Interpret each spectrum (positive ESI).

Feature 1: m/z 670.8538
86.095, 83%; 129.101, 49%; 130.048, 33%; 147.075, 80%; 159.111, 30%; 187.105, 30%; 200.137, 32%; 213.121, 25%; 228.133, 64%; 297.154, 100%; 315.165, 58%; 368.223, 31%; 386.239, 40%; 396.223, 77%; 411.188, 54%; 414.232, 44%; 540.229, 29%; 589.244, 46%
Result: Low-mass fragments fit 147.075 C5H11N2O3+, 86.095 C5H12N+. Eluted at 191 s.

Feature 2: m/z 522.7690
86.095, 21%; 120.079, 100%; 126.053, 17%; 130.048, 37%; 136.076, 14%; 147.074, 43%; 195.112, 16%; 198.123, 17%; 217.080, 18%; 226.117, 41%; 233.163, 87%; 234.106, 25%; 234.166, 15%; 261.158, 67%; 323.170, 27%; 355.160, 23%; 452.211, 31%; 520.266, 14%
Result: Low-mass fragments fit 147.074 C5H11N2O3+, 136.076 C8H10NO+, 86.095 C5H12N+. Eluted at 192 s.

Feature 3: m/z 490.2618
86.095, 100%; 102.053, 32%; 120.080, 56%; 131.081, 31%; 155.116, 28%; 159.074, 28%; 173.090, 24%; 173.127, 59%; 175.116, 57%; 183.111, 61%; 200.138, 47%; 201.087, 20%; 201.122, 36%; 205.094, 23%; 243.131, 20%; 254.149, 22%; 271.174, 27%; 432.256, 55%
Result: Low-mass fragments fit 120.080 C8H10N+, 102.053 C4H8NO2+, 86.095 C5H12N+. Eluted at 192 s.

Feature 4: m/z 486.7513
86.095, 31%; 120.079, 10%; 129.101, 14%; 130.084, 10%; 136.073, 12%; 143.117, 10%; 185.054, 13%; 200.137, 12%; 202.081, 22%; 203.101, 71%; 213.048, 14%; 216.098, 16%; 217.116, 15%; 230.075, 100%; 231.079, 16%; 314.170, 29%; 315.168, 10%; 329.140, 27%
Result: Low-mass fragments fit 86.095 C5H12N+. Eluted at 194 s.

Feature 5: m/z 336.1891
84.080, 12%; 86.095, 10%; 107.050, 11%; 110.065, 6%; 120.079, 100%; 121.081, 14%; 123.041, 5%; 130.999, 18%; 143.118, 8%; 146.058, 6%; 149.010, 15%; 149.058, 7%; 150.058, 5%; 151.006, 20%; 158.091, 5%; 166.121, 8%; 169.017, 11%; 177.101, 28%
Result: C17H26N3O4+; most likely C17H25N3O4 as [M+H]+. No structure assigned. Estimated probability 0.80. Eluted at 196 s.
Possible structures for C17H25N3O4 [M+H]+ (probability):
Phe-Ala-Val, CC(NC(=O)C(N)Cc1ccccc1)C(=O)NC(C(=O)O)C(C)C (5%)
Gly-Phe-Leu, CC(C)CC(NC(=O)C(Cc1ccccc1)NC(=O)CN)C(=O)O (5%)
Gly-Phe-Ile, CCC(C)C(NC(=O)C(Cc1ccccc1)NC(=O)CN)C(=O)O (4%)
Phe-Gly-Ile, CCC(C)C(NC(=O)CNC(=O)C(N)Cc1ccccc1)C(=O)O (3%)
Phe-Ile-Gly, CCC(C)C(NC(=O)C(N)Cc1ccccc1)C(=O)NCC(=O)O (3%)
none of these (80%)
Peaks:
177.101 = C10H13N2O+
166.121 = C10H16NO+
158.091 = C6H12N3O2+
149.058 = C9H9O2+
146.058 = C9H8NO+
143.118 = C7H15N2O+
120.079 = C8H10N+
107.050 = C7H7O+
86.095 = C5H12N+
84.080 = C5H10N+

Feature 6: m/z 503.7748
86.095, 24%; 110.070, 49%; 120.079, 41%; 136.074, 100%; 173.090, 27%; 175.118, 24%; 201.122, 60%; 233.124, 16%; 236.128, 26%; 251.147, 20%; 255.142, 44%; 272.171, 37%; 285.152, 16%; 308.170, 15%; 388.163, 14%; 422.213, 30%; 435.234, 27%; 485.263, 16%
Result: Low-mass fragments fit 86.095 C5H12N+. Eluted at 198 s.

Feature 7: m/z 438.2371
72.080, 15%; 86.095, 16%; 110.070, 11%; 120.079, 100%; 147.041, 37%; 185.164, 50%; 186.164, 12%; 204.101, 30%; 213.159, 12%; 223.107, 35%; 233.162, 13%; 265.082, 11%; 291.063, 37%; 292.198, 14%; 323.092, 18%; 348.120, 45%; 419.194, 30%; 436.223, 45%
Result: [M+H]+ of C25H31N3O4; a weak lead is Dicoumaroyl Spermidine, O=C(C=Cc1ccc(O)cc1)NCCCCNCCCNC(=O)C=Cc1ccc(O)cc1 or something close to it. This scan alone may not settle the call. Estimated probability 0.57. Eluted at 198 s.
Possible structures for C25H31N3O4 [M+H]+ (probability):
Dicoumaroyl Spermidine, O=C(C=Cc1ccc(O)cc1)NCCCCNCCCNC(=O)C=Cc1ccc(O)cc1 (43%)
O=C1CC(c2ccc(O)cc2)NCCCN(C(=O)C=Cc2ccc(O)cc2)CCCCN1 (7%)
O=C1CC(c2ccc(O)cc2)NCCCCN(C(=O)C=Cc2ccc(O)cc2)CCCN1 (in silico) (3%)
none of these (47%)
Peaks:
292.198 = C16H26N3O2+
233.162 = C14H21N2O+
223.107 = C11H15N2O3+
213.159 = C11H21N2O2+
204.101 = C12H14NO2+
185.164 = C10H21N2O+
120.079 = C8H10N+
110.070 = C5H8N3+
86.095 = C5H12N+
72.080 = C4H10N+

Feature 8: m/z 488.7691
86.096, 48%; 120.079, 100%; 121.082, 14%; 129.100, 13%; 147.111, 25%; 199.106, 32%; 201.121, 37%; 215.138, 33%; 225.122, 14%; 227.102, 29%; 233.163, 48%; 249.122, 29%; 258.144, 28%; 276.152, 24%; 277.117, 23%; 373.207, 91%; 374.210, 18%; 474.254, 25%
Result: Low-mass fragments fit 86.096 C5H12N+. Eluted at 199 s.

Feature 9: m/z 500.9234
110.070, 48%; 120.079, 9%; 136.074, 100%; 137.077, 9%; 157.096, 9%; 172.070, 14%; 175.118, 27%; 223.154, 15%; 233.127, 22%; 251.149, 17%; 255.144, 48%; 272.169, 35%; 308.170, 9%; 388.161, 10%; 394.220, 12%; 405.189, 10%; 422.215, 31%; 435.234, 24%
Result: Unknown. Eluted at 199 s.

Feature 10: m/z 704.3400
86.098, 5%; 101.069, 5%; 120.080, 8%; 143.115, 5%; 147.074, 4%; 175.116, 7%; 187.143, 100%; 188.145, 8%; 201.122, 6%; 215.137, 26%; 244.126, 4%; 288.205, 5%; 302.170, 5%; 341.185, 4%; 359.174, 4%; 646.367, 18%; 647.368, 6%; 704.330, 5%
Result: Low-mass fragments fit 120.080 C8H10N+, 101.069 C4H9N2O+. Eluted at 199 s.

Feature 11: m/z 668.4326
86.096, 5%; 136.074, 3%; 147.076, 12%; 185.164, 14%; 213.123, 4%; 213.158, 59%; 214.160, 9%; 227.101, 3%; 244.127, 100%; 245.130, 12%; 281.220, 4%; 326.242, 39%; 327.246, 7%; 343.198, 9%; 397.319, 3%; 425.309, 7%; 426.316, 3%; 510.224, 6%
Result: C32H58N7O8+; most likely C32H57N7O8 as [M+H]+. No structure assigned. Estimated probability 0.90. Eluted at 200 s.
Peaks:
343.198 = C20H27N2O3+
213.158 = C11H21N2O2+
213.123 = C10H17N2O3+
185.164 = C10H21N2O+
147.076 = C5H11N2O3+
86.096 = C5H12N+

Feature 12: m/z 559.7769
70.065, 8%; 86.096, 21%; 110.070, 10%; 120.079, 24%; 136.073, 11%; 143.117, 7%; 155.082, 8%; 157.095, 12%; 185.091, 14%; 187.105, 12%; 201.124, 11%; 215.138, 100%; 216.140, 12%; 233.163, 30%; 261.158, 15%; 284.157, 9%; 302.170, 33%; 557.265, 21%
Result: Low-mass fragments fit 86.096 C5H12N+, 70.065 C4H8N+. Eluted at 201 s.

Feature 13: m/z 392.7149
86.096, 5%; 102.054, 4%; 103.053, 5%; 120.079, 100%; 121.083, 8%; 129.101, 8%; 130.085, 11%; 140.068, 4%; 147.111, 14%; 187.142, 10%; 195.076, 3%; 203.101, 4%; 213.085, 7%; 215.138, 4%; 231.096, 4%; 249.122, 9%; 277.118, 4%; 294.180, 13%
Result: Low-mass fragments fit 147.111 C6H15N2O2+, 103.053 C8H7+, 86.096 C5H12N+. Eluted at 202 s.

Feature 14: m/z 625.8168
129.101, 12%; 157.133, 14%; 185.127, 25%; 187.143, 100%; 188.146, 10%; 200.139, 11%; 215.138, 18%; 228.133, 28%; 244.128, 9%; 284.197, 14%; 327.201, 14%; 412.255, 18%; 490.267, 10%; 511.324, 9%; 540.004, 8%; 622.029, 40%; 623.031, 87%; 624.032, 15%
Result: No confident match or formula. Eluted at 204 s.

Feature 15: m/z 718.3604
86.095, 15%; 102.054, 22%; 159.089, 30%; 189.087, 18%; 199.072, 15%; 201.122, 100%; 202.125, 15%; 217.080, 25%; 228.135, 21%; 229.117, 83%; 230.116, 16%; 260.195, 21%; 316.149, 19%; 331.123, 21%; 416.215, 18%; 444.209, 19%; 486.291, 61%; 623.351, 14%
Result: Low-mass fragments fit 102.054 C4H8NO2+, 86.095 C5H12N+. Eluted at 205 s.

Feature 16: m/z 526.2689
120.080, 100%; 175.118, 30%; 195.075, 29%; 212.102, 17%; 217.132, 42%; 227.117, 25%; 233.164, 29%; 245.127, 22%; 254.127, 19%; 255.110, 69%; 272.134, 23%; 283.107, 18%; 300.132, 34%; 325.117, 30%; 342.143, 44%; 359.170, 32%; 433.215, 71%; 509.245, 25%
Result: Formula candidates: C29H40N3O4S+ 0.15. Eluted at 207 s.

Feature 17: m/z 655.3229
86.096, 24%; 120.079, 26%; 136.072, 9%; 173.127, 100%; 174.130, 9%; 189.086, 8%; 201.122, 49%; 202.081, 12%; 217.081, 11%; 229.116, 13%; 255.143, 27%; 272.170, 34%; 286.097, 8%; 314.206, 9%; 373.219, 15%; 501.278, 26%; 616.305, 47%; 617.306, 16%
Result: Low-mass fragments fit 86.096 C5H12N+. Eluted at 207 s.

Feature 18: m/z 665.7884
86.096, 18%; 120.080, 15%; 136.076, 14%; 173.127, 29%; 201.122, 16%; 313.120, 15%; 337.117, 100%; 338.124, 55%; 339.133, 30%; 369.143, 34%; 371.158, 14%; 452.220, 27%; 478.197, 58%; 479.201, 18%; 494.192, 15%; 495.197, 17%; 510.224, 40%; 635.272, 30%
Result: Low-mass fragments fit 136.076 C8H10NO+, 120.080 C8H10N+, 86.096 C5H12N+. Eluted at 208 s.

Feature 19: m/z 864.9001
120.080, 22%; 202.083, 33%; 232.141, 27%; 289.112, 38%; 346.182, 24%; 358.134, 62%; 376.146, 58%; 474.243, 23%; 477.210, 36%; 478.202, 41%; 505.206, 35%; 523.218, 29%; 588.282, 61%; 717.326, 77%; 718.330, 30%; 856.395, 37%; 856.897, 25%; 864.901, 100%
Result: Low-mass fragments fit 120.080 C8H10N+. Eluted at 209 s.

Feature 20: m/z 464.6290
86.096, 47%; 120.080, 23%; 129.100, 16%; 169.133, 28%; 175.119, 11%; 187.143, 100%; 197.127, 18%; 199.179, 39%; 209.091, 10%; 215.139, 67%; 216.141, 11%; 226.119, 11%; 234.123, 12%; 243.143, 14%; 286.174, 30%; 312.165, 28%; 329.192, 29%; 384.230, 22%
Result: Low-mass fragments fit 86.096 C5H12N+. Eluted at 210 s.

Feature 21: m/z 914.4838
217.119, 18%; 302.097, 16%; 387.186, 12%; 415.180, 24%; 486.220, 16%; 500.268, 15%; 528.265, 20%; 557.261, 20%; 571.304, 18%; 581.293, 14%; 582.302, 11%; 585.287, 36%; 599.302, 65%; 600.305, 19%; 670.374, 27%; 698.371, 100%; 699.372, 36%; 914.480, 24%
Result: Ion formula probably C40H68N9O15+. Estimated probability 0.62. Eluted at 211 s.

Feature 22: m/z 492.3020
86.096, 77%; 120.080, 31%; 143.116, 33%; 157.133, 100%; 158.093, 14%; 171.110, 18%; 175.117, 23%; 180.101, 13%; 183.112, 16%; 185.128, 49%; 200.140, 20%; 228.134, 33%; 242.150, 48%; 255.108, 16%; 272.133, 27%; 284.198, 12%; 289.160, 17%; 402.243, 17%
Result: Low-mass fragments fit 120.080 C8H10N+, 86.096 C5H12N+. Eluted at 214 s.

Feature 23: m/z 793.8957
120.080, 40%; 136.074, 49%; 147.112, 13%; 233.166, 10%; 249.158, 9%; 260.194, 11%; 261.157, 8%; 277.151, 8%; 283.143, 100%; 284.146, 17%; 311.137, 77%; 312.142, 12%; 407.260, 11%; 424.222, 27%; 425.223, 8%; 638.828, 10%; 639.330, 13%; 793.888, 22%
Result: Low-mass fragments fit 120.080 C8H10N+. Eluted at 215 s.

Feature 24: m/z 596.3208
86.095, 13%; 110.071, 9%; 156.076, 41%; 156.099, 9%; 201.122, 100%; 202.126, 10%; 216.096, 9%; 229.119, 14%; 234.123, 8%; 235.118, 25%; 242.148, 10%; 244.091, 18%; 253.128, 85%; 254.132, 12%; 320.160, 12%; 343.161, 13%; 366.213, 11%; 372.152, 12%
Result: Low-mass fragments fit 86.095 C5H12N+. Eluted at 217 s.

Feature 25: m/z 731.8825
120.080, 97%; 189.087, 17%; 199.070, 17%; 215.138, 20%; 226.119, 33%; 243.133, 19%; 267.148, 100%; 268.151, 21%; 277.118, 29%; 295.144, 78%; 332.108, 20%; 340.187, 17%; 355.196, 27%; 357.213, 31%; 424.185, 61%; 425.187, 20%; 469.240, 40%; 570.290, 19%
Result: Low-mass fragments fit 120.080 C8H10N+. Eluted at 218 s.

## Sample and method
Organism or sample type: Mus musculus
MS platform: maXis
Preparation in this study: Standard methanol extraction; Bruker maXis Impact, C18 reversed-phase UHPLC, positive-mode LC-MS/MS, 12 min gradient, 5 uL injection.
Study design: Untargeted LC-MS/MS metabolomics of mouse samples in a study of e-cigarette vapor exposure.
Extract: methanol
Method: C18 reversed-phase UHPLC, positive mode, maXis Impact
Study: SEED - - E-cig
Repository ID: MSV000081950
